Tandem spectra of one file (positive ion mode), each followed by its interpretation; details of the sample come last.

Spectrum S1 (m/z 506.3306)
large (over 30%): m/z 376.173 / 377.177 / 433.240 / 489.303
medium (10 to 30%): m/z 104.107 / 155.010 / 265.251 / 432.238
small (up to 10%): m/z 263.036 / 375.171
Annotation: Mass differences fit NH3 to 489.303. Tentative composition C29H47NO4P+. The selected precursor is its M+2 isotope peak. Eluted at 13.7 min.

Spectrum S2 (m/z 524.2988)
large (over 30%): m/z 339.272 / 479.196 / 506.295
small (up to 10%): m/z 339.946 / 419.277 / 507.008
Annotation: Composition C24H47NO9P+; not identified further. This scan alone may not settle the call. Eluted at 13.7 min.

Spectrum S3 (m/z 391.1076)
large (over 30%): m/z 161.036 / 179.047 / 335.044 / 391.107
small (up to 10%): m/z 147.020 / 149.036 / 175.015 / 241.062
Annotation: Likely metal adduct ion. (p = 0.65). Eluted at 13.8 min.

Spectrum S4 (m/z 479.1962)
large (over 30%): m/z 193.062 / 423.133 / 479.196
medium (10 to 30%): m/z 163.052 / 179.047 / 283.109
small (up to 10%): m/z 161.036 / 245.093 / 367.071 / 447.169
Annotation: Mass differences fit CH4O to 447.169, C4H8 to 423.133. Tentative composition C21H37O8P2+. (p = 0.58). Eluted at 13.8 min.

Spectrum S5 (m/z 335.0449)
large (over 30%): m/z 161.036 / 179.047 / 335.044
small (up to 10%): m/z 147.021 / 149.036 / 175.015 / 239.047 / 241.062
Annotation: Likely metal adduct ion. (p = 0.74). Eluted at 13.9 min.

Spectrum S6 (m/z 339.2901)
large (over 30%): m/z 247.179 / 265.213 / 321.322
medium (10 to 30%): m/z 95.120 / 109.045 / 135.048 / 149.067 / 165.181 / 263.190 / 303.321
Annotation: Composition C21H39O3+; not identified further. This scan alone may not settle the call. Eluted at 14.0 min.

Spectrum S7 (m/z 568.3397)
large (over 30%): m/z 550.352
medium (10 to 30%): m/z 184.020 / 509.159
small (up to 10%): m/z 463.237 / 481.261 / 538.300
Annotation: Composition C30H51NO7P+; not identified further. This scan alone may not settle the call. Much of the strong signal is not assigned to this ion. Eluted at 14.0 min.

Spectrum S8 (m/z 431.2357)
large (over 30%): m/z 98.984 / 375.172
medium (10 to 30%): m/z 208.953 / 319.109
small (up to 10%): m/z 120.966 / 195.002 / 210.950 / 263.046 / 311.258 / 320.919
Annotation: Mass differences fit C4H8 to 375.172. Tentative formulas, best first: C25H36O4P+, score 0.09. Eluted at 14.0 min.

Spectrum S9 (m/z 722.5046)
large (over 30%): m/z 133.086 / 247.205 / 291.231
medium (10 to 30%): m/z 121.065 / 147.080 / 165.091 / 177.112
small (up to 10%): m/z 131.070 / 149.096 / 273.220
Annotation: Main product ions: 291.231 C19H31O2+, 247.205 C17H27O+, 177.112 C8H17O4+, 133.086 C6H13O3+. Tentatively CCCCCCCCCc1ccc(OCCOCCOCCOCCOCCOCCOCCOCCOCCOCCOCCO)cc1 or a related isomer (C37H68O12, [M+NH4]+). Class: Phenol ethers. (p = 0.53). Eluted at 14.1 min.
Possible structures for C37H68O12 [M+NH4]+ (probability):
  CCCCCCCCCc1ccc(OCCOCCOCCOCCOCCOCCOCCOCCOCCOCCOCCO)cc1 34%
  CCCCCCC(C)(C)c1ccc(OCCOCCOCCOCCOCCOCCOCCOCCOCCOCCOCCO)cc1 5%
  CCC(C)CCC(CC)c1ccc(OCCOCCOCCOCCOCCOCCOCCOCCOCCOCCOCCO)cc1 5%
  CCCCCC(C)(CC)c1ccc(OCCOCCOCCOCCOCCOCCOCCOCCOCCOCCOCCO)cc1 4%
  not listed 52%

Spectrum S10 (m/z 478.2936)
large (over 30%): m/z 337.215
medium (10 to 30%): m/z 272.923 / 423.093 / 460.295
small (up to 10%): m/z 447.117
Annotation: Tentative composition C23H45NO7P+. This scan alone may not settle the call. (p = 0.76). Eluted at 14.3 min.

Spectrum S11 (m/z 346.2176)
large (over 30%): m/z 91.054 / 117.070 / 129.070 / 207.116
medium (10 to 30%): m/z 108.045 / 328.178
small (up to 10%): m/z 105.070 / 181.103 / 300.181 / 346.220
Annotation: Tentative composition C24H28NO+. (p = 0.60). Eluted at 14.4 min.

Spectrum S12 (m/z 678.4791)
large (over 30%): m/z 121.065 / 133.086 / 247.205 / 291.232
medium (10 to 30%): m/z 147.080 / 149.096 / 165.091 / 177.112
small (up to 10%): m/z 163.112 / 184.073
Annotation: Tentatively CCCCCCCCCc1ccc(OCCOCCOCCOCCOCCOCCOCCOCCOCCOCCO)cc1 or a related isomer (C35H64O11, [M+NH4]+). Class: Phenol ethers. (p = 0.52). Eluted at 14.4 min.
Possible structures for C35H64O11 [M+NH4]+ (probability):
  CCCCCCCCCc1ccc(OCCOCCOCCOCCOCCOCCOCCOCCOCCOCCO)cc1 27%
  CC(C)CC(C)CC(C)c1ccc(OCCOCCOCCOCCOCCOCCOCCOCCOCCOCCO)cc1 6%
  CCC(C)CCC(CC)c1ccc(OCCOCCOCCOCCOCCOCCOCCOCCOCCOCCO)cc1 6%
  CCCCCCC(C)(C)c1ccc(OCCOCCOCCOCCOCCOCCOCCOCCOCCOCCO)cc1 4%
  CC(C)CCCCCCc1ccc(OCCOCCOCCOCCOCCOCCOCCOCCOCCOCCO)cc1 3%
  not listed 54%

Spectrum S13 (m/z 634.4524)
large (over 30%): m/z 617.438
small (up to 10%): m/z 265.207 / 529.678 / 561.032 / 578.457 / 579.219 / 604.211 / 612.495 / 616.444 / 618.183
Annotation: Composition C33H64NO10+; not identified further. This scan alone may not settle the call. Much of the strong signal is not assigned to this ion. Eluted at 14.4 min.

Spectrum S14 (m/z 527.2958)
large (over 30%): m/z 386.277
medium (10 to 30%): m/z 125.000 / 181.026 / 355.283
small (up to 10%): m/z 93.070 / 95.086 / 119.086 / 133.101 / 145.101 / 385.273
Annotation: Mass differences fit C2H8NO4P to 386.277. Tentative composition C27H45NO7P+. The selected precursor is its M+1 isotope peak. Eluted at 14.4 min.

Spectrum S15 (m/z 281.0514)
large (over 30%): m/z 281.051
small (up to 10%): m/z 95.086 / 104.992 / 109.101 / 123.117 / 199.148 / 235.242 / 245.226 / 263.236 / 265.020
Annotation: Unknown. Eluted at 14.5 min.

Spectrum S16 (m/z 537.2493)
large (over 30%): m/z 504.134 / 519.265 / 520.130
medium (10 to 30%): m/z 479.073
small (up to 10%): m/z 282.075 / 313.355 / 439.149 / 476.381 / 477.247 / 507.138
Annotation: Likely siloxane background ion. This scan alone may not settle the call. (p = 0.93). Eluted at 14.5 min.

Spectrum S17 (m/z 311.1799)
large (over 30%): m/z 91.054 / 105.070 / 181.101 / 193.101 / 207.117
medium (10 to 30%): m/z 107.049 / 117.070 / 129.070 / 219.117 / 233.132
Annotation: Mass differences fit C6H6 to 233.132. Fragment formulas: 207.117 C16H15+, 193.101 C15H13+, 181.101 C14H13+, 91.054 C7H7+. Tentative composition C24H23+. (p = 0.50). Eluted at 14.6 min.

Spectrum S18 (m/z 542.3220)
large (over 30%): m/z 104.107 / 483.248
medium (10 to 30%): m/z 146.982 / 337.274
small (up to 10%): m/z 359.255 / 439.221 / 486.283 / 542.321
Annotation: Mass differences fit C3H9N to 483.248. Fragment formulas: 483.248 C23H41NaO7P+, 146.982 C2H5NaO4P+, 104.107 C5H14NO+. C26H50NNaO7P+; most likely C26H50NO7P as [M+Na]+. No structure assigned. Class: Glycerophospholipids. (p = 0.97). Eluted at 14.7 min.

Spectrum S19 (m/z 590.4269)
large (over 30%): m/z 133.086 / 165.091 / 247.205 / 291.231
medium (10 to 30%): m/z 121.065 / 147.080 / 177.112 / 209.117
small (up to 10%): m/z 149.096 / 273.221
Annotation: Fragments: 291.231 C19H31O2+, 247.205 C17H27O+, 165.091 C10H13O2+. Tentatively CCCCCCCCCc1ccc(OCCOCCOCCOCCOCCOCCOCCOCCO)cc1 or a related isomer (C31H56O9, [M+NH4]+). Class: Phenol ethers. (p = 0.52). Eluted at 14.7 min.
Possible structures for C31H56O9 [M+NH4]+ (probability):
  CCCCCCCCCc1ccc(OCCOCCOCCOCCOCCOCCOCCOCCO)cc1 40%
  CCCCCCC(C)(C)c1ccc(OCCOCCOCCOCCOCCOCCOCCOCCO)cc1 8%
  CCCCC(CCCC)c1ccc(OCCOCCOCCOCCOCCOCCOCCOCCO)cc1 4%
  CCC(C)CCC(CC)c1ccc(OCCOCCOCCOCCOCCOCCOCCOCCO)cc1 4%
  not listed 44%

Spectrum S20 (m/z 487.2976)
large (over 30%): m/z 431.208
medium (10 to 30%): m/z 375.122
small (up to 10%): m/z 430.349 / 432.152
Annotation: Composition C29H44O4P+; not identified further. This scan alone may not settle the call. Much of the strong signal is not assigned to this ion. Eluted at 14.7 min.

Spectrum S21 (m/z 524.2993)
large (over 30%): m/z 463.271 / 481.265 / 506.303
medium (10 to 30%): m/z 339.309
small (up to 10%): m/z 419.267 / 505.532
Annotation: Composition C24H47NO9P+; not identified further. This scan alone may not settle the call. Much of the strong signal is not assigned to this ion. Eluted at 14.8 min.

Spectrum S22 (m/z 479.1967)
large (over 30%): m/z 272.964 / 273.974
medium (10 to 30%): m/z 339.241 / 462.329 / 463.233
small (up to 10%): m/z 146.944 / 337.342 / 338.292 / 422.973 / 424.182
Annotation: Tentative composition C21H37O8P2+. This scan alone may not settle the call. Much of the strong signal is not assigned to this ion. Eluted at 15.0 min.

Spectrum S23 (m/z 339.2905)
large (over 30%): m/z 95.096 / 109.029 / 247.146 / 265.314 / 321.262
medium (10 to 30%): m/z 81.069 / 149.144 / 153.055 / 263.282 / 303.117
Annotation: By mass alone: 109.029 C6H5O2+. Eluted at 15.1 min.

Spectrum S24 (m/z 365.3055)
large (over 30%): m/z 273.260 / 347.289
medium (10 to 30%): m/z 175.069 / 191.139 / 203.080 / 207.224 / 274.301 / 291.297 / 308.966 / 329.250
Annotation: Composition C23H41O3+; not identified further. This scan alone may not settle the call. Eluted at 15.2 min.

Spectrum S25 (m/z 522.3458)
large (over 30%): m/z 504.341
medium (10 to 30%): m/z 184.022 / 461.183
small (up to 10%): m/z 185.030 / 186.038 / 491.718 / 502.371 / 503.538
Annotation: Tentative composition C26H51NO7P+. The selected precursor is its M+2 isotope peak. Eluted at 15.3 min.

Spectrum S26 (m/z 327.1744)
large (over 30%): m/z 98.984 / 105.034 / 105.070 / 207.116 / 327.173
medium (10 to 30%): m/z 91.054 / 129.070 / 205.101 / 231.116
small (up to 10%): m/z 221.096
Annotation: Main product ions: 207.116 C16H15+, 129.070 C10H9+, 105.070 C8H9+, 105.034 C7H5O+. C24H23O+; most likely C24H22O as [M+H]+. No structure assigned. (p = 0.78). Eluted at 15.3 min.

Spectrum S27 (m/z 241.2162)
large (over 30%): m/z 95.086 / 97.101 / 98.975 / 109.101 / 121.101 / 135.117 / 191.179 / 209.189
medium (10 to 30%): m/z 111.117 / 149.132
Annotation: Mass differences fit CH4O to 209.189. Main product ions: 209.189 C14H25O+, 191.179 C14H23+, 109.101 C8H13+. C15H29O2+; most likely C15H28O2 as [M+H]+. No structure assigned. Class: Fatty Acyls. (p = 0.94). Eluted at 15.3 min.

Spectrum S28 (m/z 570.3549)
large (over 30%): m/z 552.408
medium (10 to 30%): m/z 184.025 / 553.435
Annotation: Composition C30H53NO7P+; not identified further. This scan alone may not settle the call. Much of the strong signal is not assigned to this ion. Eluted at 15.4 min.

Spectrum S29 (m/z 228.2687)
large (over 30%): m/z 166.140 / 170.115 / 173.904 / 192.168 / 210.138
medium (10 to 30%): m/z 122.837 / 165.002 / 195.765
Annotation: Tentative composition C15H34N+. Eluted at 15.6 min.

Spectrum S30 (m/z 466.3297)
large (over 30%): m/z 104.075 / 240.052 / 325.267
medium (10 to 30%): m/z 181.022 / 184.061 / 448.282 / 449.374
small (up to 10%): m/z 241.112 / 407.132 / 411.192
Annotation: Tentative composition C23H49NO6P+. (p = 0.65). Eluted at 15.7 min.

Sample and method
Species: Homo sapiens
MS platform: LTQ Orbitrap Velos
Sample metadata: strain: Calu-3; treatment: mock infection; extract: MPLEx chloroform/methanol, organic phase (lipids); method: lipidomics LC-MS/MS, positive mode, C18 column, LTQ Orbitrap Velos; time: 36 h; material: cultured lung cells, lipid extract
Study: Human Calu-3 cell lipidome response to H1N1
